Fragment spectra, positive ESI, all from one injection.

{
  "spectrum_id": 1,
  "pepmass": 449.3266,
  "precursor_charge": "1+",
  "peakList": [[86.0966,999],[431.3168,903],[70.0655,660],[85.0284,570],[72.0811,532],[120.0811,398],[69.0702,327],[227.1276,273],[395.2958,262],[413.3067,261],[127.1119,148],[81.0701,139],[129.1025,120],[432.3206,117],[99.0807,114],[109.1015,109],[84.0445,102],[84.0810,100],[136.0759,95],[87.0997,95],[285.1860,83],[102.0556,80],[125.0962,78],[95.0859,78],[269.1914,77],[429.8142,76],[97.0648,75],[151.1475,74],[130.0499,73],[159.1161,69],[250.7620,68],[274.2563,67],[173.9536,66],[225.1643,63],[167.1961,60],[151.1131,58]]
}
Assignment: Mass differences fit H2O to 431.3168, 2 H2O to 413.3067, 3 H2O to 395.2958. Fragments with one fitting formula: 136.0759 C8H10NO+, 130.0499 C5H8NO3+, 129.1025 C6H13N2O+, 127.1119 C8H15O+, 125.0962 C8H13O+, 120.0811 C8H10N+, 109.1015 C8H13+, 102.0556 C4H8NO2+, 99.0807 C6H11O+, 97.0648 C6H9O+, 95.0859 C7H11+, 86.0966 C5H12N+, 85.0284 C4H5O2+, 84.0810 C5H10N+, 84.0445 C4H6NO+, 81.0701 C6H9+, 72.0811 C4H10N+, 70.0655 C4H8N+, 69.0702 C5H9+. Formula: undetermined. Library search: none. It comes off at 204 s.

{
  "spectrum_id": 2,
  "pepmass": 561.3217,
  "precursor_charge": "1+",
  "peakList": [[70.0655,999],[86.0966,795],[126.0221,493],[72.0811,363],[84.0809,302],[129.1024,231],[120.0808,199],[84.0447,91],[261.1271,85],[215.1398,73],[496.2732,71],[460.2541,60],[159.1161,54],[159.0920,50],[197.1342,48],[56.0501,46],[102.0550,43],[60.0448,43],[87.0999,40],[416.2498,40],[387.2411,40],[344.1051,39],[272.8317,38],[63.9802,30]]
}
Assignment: Fragments with one fitting formula: 159.0920 C10H11N2+, 129.1024 C6H13N2O+, 120.0808 C8H10N+, 86.0966 C5H12N+, 84.0809 C5H10N+, 84.0447 C4H6NO+, 72.0811 C4H10N+, 70.0655 C4H8N+. Formula: undetermined. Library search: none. It comes off at 214 s.

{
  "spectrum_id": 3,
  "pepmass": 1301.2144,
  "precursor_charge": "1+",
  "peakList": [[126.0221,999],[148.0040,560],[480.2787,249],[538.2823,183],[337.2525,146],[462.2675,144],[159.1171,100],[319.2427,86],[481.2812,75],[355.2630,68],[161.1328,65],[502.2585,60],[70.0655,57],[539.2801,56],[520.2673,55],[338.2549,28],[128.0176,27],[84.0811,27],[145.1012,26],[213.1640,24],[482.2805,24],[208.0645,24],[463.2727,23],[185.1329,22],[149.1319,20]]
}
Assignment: Fragments with one fitting formula: 161.1328 C12H17+, 159.1171 C12H15+, 70.0655 C4H8N+. Formula: undetermined. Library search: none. It comes off at 225 s.

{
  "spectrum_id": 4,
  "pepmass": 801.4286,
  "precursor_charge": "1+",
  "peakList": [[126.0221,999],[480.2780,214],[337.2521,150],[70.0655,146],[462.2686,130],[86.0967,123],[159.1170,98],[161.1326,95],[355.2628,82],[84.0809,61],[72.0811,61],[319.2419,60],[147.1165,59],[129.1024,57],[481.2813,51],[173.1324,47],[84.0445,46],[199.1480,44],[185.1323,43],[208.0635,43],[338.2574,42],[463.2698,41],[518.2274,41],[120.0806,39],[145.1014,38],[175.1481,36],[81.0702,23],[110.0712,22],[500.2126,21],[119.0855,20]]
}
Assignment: Fragments with one fitting formula: 161.1326 C12H17+, 159.1170 C12H15+, 147.1165 C11H15+, 129.1024 C6H13N2O+, 86.0967 C5H12N+, 84.0809 C5H10N+, 72.0811 C4H10N+, 70.0655 C4H8N+. Formula: undetermined. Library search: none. It comes off at 226 s.

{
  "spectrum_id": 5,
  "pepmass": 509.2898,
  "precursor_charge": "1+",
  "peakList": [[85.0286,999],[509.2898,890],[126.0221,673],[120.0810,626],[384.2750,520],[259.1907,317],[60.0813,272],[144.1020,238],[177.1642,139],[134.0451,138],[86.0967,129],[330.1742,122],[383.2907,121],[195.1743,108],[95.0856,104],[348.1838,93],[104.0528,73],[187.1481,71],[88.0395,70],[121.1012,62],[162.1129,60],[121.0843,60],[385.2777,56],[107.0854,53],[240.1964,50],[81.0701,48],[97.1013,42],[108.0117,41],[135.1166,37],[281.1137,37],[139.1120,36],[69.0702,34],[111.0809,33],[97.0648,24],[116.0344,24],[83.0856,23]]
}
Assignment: Ion C23H45N2O8S+, likely [M+H]+ of C23H44N2O8S; structure open. Likely class: Fatty Acyls. This scan alone may not settle the call. It comes off at 230 s.
Ranked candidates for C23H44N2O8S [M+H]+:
- C[N+](C)(C)CC(CC(=O)[O-])OC(=O)CCCCCCCCCCCCC(=O)NCCS(=O)(=O)O (in silico), p=18%
- not listed, p=82%
Fragment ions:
- 60.0813 = C3H10N+
- 81.0701 = C6H9+
- 85.0286 = C4H5O2+
- 86.0967 = C5H12N+
- 88.0395 = C3H6NO2+
- 95.0856 = C7H11+
- 97.1013 = C7H13+
- 104.0528 = C4H10NS+
- 107.0854 = C8H11+
- 108.0117 = C2H6NO2S+
- 120.0810 = C8H10N+
- 121.1012 = C9H13+
- 126.0221 = C2H8NO3S+
- 134.0451 = C4H8NO4+
- 144.1020 = C7H14NO2+
- 162.1129 = C7H16NO3+
- 177.1642 = C13H21+
- 187.1481 = C14H19+
- 195.1743 = C13H23O+
- 240.1964 = C14H26NO2+
- 259.1907 = C14H27O4+
- 330.1742 = C16H28NO4S+ (loss of C7H17NO4)
- 348.1838 = C16H30NO5S+ (loss of C7H15NO3)
- 383.2907 = C21H39N2O4+ (loss of C2H6O4S)
- 384.2750 = C21H38NO5+ (loss of C2H7NO3S)
- 509.2898 = precursor

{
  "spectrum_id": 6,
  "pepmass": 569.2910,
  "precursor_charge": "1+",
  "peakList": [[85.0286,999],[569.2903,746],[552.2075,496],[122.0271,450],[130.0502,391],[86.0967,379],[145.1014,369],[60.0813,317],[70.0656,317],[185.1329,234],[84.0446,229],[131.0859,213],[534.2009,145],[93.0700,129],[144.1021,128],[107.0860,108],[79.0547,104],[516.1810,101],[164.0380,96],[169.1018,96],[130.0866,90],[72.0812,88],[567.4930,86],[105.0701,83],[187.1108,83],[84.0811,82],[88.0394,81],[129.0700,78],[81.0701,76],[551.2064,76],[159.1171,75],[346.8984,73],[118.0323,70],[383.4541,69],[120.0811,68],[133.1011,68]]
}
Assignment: Fragments with one fitting formula: 169.1018 C13H13+, 159.1171 C12H15+, 145.1014 C11H13+, 144.1021 C7H14NO2+, 133.1011 C10H13+, 131.0859 C10H11+, 130.0866 C6H12NO2+, 130.0502 C5H8NO3+, 129.0700 C10H9+, 120.0811 C8H10N+, 107.0860 C8H11+, 105.0701 C8H9+, 93.0700 C7H9+, 88.0394 C3H6NO2+, 86.0967 C5H12N+, 85.0286 C4H5O2+, 84.0811 C5H10N+, 84.0446 C4H6NO+, 81.0701 C6H9+, 79.0547 C6H7+, 72.0812 C4H10N+, 70.0656 C4H8N+, 60.0813 C3H10N+. Formula: undetermined. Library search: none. It comes off at 234 s.

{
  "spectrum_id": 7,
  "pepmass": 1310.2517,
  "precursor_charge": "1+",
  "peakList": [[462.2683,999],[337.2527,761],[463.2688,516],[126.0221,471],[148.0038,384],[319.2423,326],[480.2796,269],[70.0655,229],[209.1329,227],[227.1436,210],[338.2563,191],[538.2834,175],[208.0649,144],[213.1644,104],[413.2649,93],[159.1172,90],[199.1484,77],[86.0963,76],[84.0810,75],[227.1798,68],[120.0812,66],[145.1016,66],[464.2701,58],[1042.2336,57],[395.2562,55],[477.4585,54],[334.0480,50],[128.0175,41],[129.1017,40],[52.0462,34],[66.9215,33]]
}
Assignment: Fragments with one fitting formula: 159.1172 C12H15+, 145.1016 C11H13+, 120.0812 C8H10N+, 86.0963 C5H12N+, 84.0810 C5H10N+, 70.0655 C4H8N+. Formula: undetermined. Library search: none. It comes off at 246 s.

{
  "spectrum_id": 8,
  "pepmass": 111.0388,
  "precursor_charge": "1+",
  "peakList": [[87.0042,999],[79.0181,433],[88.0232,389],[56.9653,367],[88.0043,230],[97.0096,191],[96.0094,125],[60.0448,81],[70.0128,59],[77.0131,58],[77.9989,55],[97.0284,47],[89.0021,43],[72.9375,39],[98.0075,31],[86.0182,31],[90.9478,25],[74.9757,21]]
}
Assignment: Fragments with one fitting formula: 60.0448 C2H6NO+. Formula: undetermined. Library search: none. It comes off at 250 s.

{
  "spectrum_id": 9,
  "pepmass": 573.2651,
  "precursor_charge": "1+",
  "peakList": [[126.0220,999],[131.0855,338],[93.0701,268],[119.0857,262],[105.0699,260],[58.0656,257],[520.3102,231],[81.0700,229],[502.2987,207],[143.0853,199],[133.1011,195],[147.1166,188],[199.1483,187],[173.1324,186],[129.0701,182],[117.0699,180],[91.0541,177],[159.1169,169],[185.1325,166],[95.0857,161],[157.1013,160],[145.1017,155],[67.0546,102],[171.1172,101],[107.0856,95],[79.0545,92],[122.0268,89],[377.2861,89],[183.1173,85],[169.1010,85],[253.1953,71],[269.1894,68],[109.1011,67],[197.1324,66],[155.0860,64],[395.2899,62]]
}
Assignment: Fragments with one fitting formula: 173.1324 C13H17+, 171.1172 C13H15+, 169.1010 C13H13+, 159.1169 C12H15+, 157.1013 C12H13+, 155.0860 C12H11+, 147.1166 C11H15+, 145.1017 C11H13+, 143.0853 C11H11+, 133.1011 C10H13+, 131.0855 C10H11+, 129.0701 C10H9+, 119.0857 C9H11+, 117.0699 C9H9+, 109.1011 C8H13+, 107.0856 C8H11+, 105.0699 C8H9+, 95.0857 C7H11+, 93.0701 C7H9+, 91.0541 C7H7+, 81.0700 C6H9+, 79.0545 C6H7+, 67.0546 C5H7+, 58.0656 C3H8N+. Formula candidates: C26H41N2O12+ 0.19. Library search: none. It comes off at 262 s.

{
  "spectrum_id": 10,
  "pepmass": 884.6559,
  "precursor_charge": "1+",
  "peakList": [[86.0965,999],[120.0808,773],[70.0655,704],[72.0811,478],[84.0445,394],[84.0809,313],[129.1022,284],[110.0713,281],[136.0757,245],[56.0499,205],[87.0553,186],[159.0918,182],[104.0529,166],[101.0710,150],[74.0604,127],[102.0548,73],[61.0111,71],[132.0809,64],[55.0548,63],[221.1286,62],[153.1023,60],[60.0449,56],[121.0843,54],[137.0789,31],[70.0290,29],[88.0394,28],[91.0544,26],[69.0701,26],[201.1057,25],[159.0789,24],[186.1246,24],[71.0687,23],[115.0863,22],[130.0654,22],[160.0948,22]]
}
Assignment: Fragments with one fitting formula: 159.0918 C10H11N2+, 153.1023 C8H13N2O+, 136.0757 C8H10NO+, 132.0809 C9H10N+, 129.1022 C6H13N2O+, 120.0808 C8H10N+, 110.0713 C5H8N3+, 102.0548 C4H8NO2+, 101.0710 C4H9N2O+, 87.0553 C3H7N2O+, 86.0965 C5H12N+, 84.0809 C5H10N+, 84.0445 C4H6NO+, 74.0604 C3H8NO+, 72.0811 C4H10N+, 70.0655 C4H8N+, 60.0449 C2H6NO+, 56.0499 C3H6N+, 55.0548 C4H7+. Formula: undetermined. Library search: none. It comes off at 266 s.

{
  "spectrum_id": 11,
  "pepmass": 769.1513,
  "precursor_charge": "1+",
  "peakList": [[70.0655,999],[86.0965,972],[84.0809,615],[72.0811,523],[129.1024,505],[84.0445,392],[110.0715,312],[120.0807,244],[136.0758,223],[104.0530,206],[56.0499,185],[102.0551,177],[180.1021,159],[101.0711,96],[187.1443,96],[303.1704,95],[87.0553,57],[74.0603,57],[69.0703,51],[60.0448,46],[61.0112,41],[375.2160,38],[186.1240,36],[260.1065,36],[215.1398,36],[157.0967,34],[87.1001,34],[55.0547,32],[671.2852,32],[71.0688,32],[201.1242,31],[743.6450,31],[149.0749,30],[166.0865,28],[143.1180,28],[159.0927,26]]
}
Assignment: Fragments with one fitting formula: 136.0758 C8H10NO+, 129.1024 C6H13N2O+, 120.0807 C8H10N+, 110.0715 C5H8N3+, 102.0551 C4H8NO2+, 101.0711 C4H9N2O+, 87.0553 C3H7N2O+, 86.0965 C5H12N+, 84.0809 C5H10N+, 84.0445 C4H6NO+, 74.0603 C3H8NO+, 72.0811 C4H10N+, 70.0655 C4H8N+, 69.0703 C5H9+, 56.0499 C3H6N+. Formula: undetermined. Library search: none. It comes off at 275 s.

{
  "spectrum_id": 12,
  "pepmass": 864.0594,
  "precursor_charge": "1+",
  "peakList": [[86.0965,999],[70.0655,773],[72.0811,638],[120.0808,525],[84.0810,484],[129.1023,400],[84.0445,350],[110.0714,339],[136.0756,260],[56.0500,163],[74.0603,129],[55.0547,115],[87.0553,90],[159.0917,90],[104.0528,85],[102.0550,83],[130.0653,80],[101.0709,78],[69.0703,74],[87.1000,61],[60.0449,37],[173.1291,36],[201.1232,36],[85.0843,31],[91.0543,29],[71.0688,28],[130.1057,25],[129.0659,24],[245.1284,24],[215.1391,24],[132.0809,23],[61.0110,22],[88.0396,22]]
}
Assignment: Fragments with one fitting formula: 159.0917 C10H11N2+, 130.0653 C9H8N+, 129.1023 C6H13N2O+, 120.0808 C8H10N+, 110.0714 C5H8N3+, 102.0550 C4H8NO2+, 101.0709 C4H9N2O+, 87.0553 C3H7N2O+, 86.0965 C5H12N+, 84.0810 C5H10N+, 84.0445 C4H6NO+, 74.0603 C3H8NO+, 72.0811 C4H10N+, 70.0655 C4H8N+, 69.0703 C5H9+, 56.0500 C3H6N+, 55.0547 C4H7+. Formula: undetermined. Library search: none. It comes off at 276 s.

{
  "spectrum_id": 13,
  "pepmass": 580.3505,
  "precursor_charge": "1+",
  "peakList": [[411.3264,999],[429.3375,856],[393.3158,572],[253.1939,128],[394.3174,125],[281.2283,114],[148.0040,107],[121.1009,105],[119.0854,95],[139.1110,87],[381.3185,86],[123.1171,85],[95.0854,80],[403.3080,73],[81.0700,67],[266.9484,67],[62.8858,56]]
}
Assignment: Fragments with one fitting formula: 123.1171 C9H15+, 121.1009 C9H13+, 119.0854 C9H11+, 95.0854 C7H11+, 81.0700 C6H9+. Formula: undetermined. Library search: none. It comes off at 278 s.

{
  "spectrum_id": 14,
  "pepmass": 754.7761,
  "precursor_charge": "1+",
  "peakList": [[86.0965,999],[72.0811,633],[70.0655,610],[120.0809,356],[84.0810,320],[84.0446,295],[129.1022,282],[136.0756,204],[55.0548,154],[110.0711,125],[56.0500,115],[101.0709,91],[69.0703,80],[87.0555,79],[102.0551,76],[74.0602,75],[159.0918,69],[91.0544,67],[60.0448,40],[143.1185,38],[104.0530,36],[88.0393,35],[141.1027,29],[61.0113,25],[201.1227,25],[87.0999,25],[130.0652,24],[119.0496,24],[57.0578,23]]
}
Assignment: Fragments with one fitting formula: 159.0918 C10H11N2+, 129.1022 C6H13N2O+, 120.0809 C8H10N+, 110.0711 C5H8N3+, 102.0551 C4H8NO2+, 101.0709 C4H9N2O+, 91.0544 C7H7+, 87.0555 C3H7N2O+, 86.0965 C5H12N+, 84.0810 C5H10N+, 84.0446 C4H6NO+, 74.0602 C3H8NO+, 72.0811 C4H10N+, 70.0655 C4H8N+, 69.0703 C5H9+, 56.0500 C3H6N+, 55.0548 C4H7+. Formula candidates: C47H100N3O3+ 0.22. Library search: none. It comes off at 278 s.

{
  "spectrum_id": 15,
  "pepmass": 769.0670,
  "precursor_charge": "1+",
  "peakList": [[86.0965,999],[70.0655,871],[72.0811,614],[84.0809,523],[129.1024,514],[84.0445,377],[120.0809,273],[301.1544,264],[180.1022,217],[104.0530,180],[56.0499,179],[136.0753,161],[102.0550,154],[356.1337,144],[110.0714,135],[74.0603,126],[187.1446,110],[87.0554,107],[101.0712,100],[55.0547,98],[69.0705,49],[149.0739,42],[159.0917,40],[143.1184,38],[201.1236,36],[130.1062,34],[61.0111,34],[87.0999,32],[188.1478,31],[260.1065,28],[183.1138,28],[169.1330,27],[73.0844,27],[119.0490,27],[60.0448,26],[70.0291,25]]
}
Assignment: Fragments with one fitting formula: 129.1024 C6H13N2O+, 120.0809 C8H10N+, 110.0714 C5H8N3+, 102.0550 C4H8NO2+, 101.0712 C4H9N2O+, 87.0554 C3H7N2O+, 86.0965 C5H12N+, 84.0809 C5H10N+, 84.0445 C4H6NO+, 74.0603 C3H8NO+, 72.0811 C4H10N+, 70.0655 C4H8N+, 56.0499 C3H6N+, 55.0547 C4H7+. Formula: undetermined. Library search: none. It comes off at 284 s.
